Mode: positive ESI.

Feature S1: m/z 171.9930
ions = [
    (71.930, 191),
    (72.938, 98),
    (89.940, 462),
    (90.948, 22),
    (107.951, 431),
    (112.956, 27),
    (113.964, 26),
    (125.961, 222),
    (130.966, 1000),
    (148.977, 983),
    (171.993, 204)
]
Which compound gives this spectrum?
Reads as inorganic or metal-containing ion. Confidence 0.80. tR 332 s.

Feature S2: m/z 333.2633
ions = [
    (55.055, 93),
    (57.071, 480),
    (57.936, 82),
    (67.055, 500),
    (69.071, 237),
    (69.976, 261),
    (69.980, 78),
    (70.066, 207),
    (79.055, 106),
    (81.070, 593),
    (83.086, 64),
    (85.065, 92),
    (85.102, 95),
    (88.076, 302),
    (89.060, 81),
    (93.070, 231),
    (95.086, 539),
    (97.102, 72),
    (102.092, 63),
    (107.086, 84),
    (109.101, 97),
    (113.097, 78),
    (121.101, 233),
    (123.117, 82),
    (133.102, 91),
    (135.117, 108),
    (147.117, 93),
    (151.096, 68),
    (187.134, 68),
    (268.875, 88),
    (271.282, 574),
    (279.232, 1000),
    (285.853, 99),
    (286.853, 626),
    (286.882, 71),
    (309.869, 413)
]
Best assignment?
Neutral losses: 3 H2O to 279.232. Small ions: 147.117 C11H15+, 135.117 C10H15+, 133.102 C10H13+, 123.117 C9H15+, 121.101 C9H13+, 113.097 C7H13O+, 109.101 C8H13+, 107.086 C8H11+, 102.092 C5H12NO+, 97.102 C7H13+, 95.086 C7H11+, 93.070 C7H9+, 89.060 C4H9O2+, 88.076 C4H10NO+, 85.102 C6H13+, 85.065 C5H9O+, 83.086 C6H11+, 81.070 C6H9+, 79.055 C6H7+, 70.066 C4H8N+, 69.071 C5H9+, 67.055 C5H7+, 57.071 C4H9+, 55.055 C4H7+. tR 333 s.

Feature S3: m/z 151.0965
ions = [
    (67.055, 71, "C5H7+ (CH8O4 lost)"),
    (68.936, 58),
    (68.943, 116),
    (68.963, 53),
    (68.983, 49),
    (79.055, 22),
    (81.070, 49),
    (82.014, 45),
    (86.993, 91),
    (89.060, 1000, "C4H9O2+ (piece *CCOCCO)"),
    (93.070, 48),
    (95.050, 24),
    (95.086, 97),
    (100.025, 171),
    (105.003, 91),
    (105.070, 57),
    (109.065, 22),
    (109.101, 23),
    (110.009, 27),
    (118.035, 53),
    (123.081, 91),
    (128.019, 304),
    (130.086, 21),
    (133.086, 26),
    (133.101, 21),
    (151.097, 28, "C6H15O4+ (precursor)")
]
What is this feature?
[M+H]+ of C6H14O4, probably Triethylene glycol, OCCOCCOCCO. Class: Organooxygen compounds. Confidence 0.78. tR 335 s.
Ranked candidates for C6H14O4 [M+H]+: Triethylene glycol, OCCOCCOCCO: 0.78; not listed: 0.22

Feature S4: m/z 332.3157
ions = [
    (57.071, 62, "C4H9+"),
    (70.066, 136, "C4H8N+"),
    (71.086, 27, "C5H11+"),
    (84.960, 9),
    (88.076, 195, "C4H10NO+"),
    (102.092, 127, "C5H12NO+"),
    (268.849, 30),
    (270.279, 424, "C17H36NO+ (C2H6O2 lost)"),
    (285.853, 385),
    (286.859, 75),
    (290.853, 10),
    (303.864, 54),
    (308.868, 308),
    (308.897, 16),
    (309.870, 31),
    (314.305, 29, "C19H40NO2+ (H2O lost)"),
    (332.316, 1000, "C19H42NO3+ (precursor)")
]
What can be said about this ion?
C19H42NO3+; most likely C19H41NO3 as [M+H]+. No structure assigned. Class: Organonitrogen compounds. A better scan would help confirm this. Confidence 0.85. tR 335 s.
Ranked candidates for C19H41NO3 [M+H]+: CCCCCCCCCCCCCN(CCO)CCOCCO (in silico): 0.18; not listed: 0.82

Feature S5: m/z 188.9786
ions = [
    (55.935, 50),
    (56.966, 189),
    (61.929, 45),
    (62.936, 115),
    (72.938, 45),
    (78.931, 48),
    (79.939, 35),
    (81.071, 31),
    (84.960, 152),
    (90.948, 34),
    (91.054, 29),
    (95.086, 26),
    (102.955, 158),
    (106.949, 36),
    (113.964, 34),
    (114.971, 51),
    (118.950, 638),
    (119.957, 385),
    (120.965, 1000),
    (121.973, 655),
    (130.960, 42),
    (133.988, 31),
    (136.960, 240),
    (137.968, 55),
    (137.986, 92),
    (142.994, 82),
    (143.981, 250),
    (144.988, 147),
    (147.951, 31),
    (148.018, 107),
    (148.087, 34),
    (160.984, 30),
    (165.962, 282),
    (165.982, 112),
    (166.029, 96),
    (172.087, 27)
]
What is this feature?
Reads as inorganic or metal-containing ion. Confidence 0.80. tR 335 s.

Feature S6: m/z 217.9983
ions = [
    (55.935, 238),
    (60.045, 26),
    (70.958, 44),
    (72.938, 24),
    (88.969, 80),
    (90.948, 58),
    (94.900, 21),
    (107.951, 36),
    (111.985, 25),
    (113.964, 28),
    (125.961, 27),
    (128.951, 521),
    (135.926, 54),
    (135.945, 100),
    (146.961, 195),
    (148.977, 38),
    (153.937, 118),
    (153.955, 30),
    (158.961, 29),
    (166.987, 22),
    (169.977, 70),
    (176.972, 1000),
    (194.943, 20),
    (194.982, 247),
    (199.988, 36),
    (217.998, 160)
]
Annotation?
Reads as inorganic or metal-containing ion. Confidence 0.80. tR 336 s.

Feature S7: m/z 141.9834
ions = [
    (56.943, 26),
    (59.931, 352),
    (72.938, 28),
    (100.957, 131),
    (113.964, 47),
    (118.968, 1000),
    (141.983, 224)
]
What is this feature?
Reads as inorganic or metal-containing ion. A better scan would help confirm this. Confidence 0.76. tR 336 s.

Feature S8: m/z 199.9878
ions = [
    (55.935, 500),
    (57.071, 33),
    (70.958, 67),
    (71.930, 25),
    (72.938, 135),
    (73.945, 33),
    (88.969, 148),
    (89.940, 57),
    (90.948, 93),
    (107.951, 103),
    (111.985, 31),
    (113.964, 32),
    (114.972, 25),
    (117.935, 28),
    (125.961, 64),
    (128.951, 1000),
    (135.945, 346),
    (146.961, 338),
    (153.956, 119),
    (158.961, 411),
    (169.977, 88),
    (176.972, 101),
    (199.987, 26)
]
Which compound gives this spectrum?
Reads as inorganic or metal-containing ion. Confidence 0.80. tR 342 s.

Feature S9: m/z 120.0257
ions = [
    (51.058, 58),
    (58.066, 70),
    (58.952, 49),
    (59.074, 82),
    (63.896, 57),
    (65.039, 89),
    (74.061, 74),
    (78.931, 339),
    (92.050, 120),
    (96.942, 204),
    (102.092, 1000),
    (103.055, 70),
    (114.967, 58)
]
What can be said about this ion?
Unassigned. tR 343 s.

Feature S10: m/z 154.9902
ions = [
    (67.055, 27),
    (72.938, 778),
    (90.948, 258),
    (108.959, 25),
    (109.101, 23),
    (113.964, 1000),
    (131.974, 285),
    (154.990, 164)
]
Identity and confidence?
Reads as inorganic or metal-containing ion. Confidence 0.80. tR 344 s.

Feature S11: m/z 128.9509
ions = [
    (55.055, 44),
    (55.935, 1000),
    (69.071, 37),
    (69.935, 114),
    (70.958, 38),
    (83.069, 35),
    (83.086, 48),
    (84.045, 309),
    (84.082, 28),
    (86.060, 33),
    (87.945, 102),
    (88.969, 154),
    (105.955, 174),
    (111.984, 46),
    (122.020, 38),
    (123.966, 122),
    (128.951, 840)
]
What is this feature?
Reads as inorganic or metal-containing ion. Confidence 0.80. tR 344 s.

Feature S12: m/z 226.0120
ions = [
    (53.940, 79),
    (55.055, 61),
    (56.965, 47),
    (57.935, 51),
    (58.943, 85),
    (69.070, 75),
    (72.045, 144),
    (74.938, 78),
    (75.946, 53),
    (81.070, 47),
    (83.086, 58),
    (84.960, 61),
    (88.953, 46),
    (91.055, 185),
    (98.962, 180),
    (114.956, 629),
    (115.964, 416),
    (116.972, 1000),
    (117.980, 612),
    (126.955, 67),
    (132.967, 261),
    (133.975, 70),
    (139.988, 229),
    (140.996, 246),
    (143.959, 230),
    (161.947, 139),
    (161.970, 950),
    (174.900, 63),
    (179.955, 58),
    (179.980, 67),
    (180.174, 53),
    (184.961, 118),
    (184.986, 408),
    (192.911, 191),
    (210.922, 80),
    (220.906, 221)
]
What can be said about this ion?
Reads as inorganic or metal-containing ion. Confidence 0.80. tR 346 s.

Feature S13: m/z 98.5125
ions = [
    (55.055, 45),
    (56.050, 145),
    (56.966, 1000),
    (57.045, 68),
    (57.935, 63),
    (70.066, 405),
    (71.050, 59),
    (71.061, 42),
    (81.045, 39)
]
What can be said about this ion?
No annotation. tR 347 s.

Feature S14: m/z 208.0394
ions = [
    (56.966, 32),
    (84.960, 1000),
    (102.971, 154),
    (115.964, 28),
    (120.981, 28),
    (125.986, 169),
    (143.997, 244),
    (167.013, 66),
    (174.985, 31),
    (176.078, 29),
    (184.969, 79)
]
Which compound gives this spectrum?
Probably not a sample metabolite as such: calcium adduct ion, CaC7H10N3O2+. Confidence 0.80. tR 347 s.

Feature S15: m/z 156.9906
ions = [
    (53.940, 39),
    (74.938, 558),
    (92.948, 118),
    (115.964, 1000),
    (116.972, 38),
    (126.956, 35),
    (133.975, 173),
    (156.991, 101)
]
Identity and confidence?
Reads as inorganic or metal-containing ion. Confidence 0.80. tR 349 s.

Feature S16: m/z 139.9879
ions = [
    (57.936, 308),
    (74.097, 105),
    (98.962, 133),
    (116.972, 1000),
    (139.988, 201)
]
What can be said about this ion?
Reads as inorganic or metal-containing ion. Confidence 0.80. tR 349 s.

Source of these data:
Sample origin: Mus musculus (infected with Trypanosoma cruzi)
Mass spectrometer: Q Exactive
Material: blood plasma
Method: polar C18, positive mode, Q Exactive
Health: chronic Chagas disease
Extract: methanol (100%)
Treatment: untreated
Latitude and longitude as deposited: 35.19 N, 97.44 W
Data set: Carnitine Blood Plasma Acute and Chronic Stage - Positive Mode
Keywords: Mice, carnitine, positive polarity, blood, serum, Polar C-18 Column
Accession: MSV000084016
